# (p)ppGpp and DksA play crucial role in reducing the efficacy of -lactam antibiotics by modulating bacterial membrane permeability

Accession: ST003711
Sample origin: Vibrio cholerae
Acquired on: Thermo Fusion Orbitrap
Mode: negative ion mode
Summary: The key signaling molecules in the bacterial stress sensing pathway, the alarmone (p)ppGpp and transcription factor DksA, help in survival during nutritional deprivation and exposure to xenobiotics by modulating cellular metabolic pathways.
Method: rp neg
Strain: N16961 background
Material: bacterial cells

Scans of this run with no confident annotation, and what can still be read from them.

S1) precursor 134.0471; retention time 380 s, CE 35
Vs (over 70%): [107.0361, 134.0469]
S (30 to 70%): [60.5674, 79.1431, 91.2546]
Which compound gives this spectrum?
Best ion formula, uncertain: C5H4N5-. A better scan would help confirm this.

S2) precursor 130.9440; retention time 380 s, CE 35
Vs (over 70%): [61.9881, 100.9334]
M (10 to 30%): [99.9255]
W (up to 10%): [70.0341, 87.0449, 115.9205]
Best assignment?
Reads as inorganic or metal-containing ion. The spectrum may be mixed.

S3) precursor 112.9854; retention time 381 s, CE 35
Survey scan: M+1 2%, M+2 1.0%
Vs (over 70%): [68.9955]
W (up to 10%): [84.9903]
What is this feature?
Likely Trifluoroacetic acid, O=C(O)C(F)(F)F (C2HF3O2, [M-H]-). Class: Carboxylic acids and derivatives.
Peak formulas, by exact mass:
- 68.9955 CF3- (loss of CO2)
Ranked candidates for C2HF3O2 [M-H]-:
- 81% Trifluoroacetic acid, O=C(O)C(F)(F)F
- 19% none of these

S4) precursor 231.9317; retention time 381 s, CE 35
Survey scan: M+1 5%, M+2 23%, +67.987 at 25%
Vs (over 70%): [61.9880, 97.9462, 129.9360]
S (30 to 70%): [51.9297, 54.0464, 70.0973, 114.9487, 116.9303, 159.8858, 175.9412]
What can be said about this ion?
Reads as inorganic or metal-containing ion.

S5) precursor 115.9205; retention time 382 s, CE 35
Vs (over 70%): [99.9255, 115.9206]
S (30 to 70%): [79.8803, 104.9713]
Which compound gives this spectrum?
Reads as inorganic or metal-containing ion. A better scan would help confirm this.

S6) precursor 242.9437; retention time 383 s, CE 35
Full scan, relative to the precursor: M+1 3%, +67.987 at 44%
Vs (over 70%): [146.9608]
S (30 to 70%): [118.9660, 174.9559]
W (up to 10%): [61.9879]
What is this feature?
Reads as inorganic or metal-containing ion. A better scan would help confirm this.

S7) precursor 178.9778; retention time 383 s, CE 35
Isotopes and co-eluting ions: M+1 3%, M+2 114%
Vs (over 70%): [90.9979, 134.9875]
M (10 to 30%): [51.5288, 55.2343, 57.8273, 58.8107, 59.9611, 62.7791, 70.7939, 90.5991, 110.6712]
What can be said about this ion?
Reads as inorganic or metal-containing ion.

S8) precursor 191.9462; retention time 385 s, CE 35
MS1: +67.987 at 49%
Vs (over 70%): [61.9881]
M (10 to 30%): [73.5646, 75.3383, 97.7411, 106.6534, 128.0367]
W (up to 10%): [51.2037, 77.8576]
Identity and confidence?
Reads as inorganic or metal-containing ion. A better scan would help confirm this.

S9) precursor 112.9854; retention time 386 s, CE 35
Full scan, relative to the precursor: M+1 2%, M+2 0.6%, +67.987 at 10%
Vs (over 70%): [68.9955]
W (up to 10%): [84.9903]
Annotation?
Likely Trifluoroacetic acid, O=C(O)C(F)(F)F (C2HF3O2, [M-H]-).
Peak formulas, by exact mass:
- 68.9955 CF3- (loss of CO2)
- 84.9903 CF3O- (loss of CO)
Ranked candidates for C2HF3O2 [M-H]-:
- 81% Trifluoroacetic acid, O=C(O)C(F)(F)F
- 19% none of these

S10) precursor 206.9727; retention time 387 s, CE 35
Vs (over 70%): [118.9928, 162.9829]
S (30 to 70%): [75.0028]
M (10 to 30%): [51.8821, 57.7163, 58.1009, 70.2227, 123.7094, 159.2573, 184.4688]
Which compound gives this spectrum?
Reads as inorganic or metal-containing ion. A better scan would help confirm this.

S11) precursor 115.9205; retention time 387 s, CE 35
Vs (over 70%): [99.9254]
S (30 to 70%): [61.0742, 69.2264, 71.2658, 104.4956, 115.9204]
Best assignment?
Reads as inorganic or metal-containing ion. A better scan would help confirm this.

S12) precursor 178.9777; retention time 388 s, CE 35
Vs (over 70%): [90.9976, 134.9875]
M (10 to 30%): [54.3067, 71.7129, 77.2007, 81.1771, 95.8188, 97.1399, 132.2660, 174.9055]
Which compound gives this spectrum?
Reads as inorganic or metal-containing ion. A better scan would help confirm this.

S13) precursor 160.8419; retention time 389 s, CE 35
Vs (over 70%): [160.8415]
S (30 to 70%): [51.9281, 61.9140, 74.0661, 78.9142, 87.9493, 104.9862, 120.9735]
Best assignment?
Reads as inorganic or metal-containing ion. A better scan would help confirm this.

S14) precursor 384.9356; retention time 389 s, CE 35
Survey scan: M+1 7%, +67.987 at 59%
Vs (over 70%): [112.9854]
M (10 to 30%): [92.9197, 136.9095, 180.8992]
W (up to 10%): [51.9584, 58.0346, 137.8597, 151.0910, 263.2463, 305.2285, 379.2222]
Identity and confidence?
Reads as inorganic or metal-containing ion. A better scan would help confirm this.

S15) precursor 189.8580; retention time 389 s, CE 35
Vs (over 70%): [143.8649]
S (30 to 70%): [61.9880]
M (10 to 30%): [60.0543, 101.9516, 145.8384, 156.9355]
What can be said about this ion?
Reads as inorganic or metal-containing ion. A better scan would help confirm this.

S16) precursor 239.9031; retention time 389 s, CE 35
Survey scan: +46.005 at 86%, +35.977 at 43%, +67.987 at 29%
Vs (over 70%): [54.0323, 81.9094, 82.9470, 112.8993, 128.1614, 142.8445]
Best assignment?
Reads as inorganic or metal-containing ion.

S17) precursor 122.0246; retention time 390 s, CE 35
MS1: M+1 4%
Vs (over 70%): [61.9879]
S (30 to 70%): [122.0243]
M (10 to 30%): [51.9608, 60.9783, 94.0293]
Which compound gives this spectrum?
Reads as inorganic or metal-containing ion.

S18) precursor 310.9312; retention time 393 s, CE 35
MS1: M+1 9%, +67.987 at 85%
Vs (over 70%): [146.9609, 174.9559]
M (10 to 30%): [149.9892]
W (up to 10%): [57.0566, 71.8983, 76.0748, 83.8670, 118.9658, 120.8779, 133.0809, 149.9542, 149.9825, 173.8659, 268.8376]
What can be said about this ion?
Reads as inorganic or metal-containing ion.

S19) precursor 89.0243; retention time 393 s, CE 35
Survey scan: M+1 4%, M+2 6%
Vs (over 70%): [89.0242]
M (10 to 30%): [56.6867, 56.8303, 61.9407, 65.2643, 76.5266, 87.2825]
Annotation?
The ion is C3H5O3-. A better scan would help confirm this.

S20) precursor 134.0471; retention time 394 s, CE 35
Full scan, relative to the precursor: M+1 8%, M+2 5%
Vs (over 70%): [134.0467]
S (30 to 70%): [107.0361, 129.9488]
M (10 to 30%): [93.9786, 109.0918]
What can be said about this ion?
Best ion formula, uncertain: C5H4N5-.

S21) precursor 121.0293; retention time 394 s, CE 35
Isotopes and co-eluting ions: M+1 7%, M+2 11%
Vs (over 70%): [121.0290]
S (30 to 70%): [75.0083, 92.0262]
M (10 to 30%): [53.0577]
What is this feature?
The ion is C7H5O2-. A better scan would help confirm this.

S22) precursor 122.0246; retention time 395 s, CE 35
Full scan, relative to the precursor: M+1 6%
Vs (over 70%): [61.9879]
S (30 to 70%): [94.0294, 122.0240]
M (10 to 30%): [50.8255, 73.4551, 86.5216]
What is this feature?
Best ion formula, uncertain: C6H4NO2-. Much of the strong signal is not assigned to this ion.

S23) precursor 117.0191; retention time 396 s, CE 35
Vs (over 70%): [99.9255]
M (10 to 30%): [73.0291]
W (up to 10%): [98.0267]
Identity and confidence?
The ion is C4H5O4-. A better scan would help confirm this. Much of the strong signal is not assigned to this ion. The spectrum may be mixed.

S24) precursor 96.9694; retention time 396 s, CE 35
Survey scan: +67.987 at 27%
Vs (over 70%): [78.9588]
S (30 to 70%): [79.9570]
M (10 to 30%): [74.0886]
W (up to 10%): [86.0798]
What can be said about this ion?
Reads as inorganic or metal-containing ion.

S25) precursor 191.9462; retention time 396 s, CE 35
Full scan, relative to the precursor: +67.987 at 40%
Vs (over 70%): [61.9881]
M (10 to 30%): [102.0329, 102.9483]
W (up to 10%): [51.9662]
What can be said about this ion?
Reads as inorganic or metal-containing ion. A better scan would help confirm this.
